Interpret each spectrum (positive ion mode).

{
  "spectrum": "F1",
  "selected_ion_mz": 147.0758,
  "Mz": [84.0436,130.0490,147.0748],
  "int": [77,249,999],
  "assignment": ["C4H6NO+","C5H8NO3+","C5H11N2O3+ precursor"]
}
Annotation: [M+H]+ of C5H10N2O3, probably Glutamine, NC(=O)CCC(N)C(=O)O. Class: Carboxylic acids and derivatives. (p = 0.89). Observed at 77 s.
Chance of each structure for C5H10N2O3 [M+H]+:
- Glutamine, NC(=O)CCC(N)C(=O)O (0.89)
- none of these (0.11)

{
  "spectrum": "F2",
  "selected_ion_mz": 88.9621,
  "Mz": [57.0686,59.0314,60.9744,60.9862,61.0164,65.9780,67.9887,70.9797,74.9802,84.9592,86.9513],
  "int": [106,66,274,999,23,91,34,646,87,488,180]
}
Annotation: Likely inorganic or metal-containing ion. (p = 0.80). Observed at 21 s.

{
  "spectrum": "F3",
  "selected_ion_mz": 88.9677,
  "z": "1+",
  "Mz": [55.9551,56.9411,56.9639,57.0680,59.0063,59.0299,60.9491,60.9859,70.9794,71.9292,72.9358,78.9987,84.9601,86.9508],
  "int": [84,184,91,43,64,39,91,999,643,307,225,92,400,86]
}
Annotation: Likely inorganic or metal-containing ion. (p = 0.80). Observed at 52 s.

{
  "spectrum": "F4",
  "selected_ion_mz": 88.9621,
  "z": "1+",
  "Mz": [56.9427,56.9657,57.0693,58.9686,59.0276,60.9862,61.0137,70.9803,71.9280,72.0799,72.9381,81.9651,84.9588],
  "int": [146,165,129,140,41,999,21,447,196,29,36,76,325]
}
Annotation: Likely inorganic or metal-containing ion. (p = 0.80). Observed at 56 s.

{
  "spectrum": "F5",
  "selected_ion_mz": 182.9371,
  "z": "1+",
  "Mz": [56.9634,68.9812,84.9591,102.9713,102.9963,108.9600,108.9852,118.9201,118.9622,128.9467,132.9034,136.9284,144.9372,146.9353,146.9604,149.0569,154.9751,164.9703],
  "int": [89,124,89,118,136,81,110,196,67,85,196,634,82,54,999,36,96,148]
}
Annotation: Likely inorganic or metal-containing ion. (p = 0.80). Observed at 15 s.

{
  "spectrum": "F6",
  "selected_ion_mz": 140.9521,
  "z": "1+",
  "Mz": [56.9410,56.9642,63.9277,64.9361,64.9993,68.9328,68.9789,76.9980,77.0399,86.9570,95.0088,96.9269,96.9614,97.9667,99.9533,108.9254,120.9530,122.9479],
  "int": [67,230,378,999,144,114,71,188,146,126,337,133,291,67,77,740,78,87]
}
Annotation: Mass differences fit CH4O to 108.9254, CO2 to 96.9614. Observed at 61 s.

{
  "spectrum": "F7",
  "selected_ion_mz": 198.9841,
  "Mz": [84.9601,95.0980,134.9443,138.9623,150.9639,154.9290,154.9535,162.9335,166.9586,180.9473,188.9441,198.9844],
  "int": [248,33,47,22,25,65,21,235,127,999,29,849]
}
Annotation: Likely inorganic or metal-containing ion. (p = 0.80). Observed at 54 s.

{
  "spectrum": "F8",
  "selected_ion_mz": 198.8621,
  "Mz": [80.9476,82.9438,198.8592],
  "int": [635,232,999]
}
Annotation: Likely inorganic or metal-containing ion. (p = 0.80). Observed at 72 s.

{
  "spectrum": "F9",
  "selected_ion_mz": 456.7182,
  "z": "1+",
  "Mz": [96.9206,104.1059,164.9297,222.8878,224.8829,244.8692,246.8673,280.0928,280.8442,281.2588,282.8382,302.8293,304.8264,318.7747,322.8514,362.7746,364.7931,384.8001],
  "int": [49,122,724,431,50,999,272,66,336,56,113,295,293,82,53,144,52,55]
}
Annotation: Likely inorganic or metal-containing ion. (p = 0.80). Observed at 78 s.

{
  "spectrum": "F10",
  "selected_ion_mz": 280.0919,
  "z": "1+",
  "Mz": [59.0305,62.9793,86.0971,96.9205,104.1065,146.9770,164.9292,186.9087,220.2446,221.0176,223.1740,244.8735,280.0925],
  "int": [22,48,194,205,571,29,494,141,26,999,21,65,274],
  "assignment": ["","","C5H12N+","","C5H14NO+ choline","","","","","C5H11NaO6P+ (*CCOP(=O)([O-])OCC(O)CO)","","","C8H20NNaO6P+ precursor"]
}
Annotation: [M+Na]+ of C8H20NO6P, probably Glycero-3-phosphocholine, C[N+](C)(C)CCOP(=O)([O-])OCC(O)CO. Class: Glycerophospholipids. This ion alone may not settle the call. (p = 0.83). Observed at 76 s.

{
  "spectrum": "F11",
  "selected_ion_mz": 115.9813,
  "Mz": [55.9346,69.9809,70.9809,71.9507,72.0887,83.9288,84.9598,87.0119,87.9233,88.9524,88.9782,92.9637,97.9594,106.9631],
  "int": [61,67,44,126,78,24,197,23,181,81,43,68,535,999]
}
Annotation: Likely inorganic or metal-containing ion. (p = 0.80). Observed at 31 s.

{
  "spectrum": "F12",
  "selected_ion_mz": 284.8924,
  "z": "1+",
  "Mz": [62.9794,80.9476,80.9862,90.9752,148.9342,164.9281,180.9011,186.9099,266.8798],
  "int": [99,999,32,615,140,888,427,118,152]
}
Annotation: Likely inorganic or metal-containing ion. (p = 0.80). Observed at 70 s.

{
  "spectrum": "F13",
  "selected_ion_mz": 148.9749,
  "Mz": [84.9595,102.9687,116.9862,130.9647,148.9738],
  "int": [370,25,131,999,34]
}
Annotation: Likely inorganic or metal-containing ion. (p = 0.80). Observed at 63 s.

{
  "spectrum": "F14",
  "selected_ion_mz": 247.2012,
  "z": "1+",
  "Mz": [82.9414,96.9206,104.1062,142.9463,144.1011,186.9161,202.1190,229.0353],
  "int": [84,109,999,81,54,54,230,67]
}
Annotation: Candidate ion formulas, none certain: C12H27N2O3+, score 0.18. Observed at 87 s.

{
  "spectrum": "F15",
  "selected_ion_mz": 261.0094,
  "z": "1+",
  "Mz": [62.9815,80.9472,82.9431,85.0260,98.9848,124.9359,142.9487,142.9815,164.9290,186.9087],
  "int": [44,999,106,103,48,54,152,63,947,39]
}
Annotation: Likely inorganic or metal-containing ion. (p = 0.80). Observed at 80 s.

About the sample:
Organism: Mus musculus
MS platform: 6545 Q-TOF LC/MS
Health: ARDS model
Latitude and longitude as deposited: 40.00 N, 83.02 W
Extract: chloroform-methanol-water (1:3:1)
Material: bronchoalveolar lavage fluid
Treatment: sham (no EV treatment)
Dataset: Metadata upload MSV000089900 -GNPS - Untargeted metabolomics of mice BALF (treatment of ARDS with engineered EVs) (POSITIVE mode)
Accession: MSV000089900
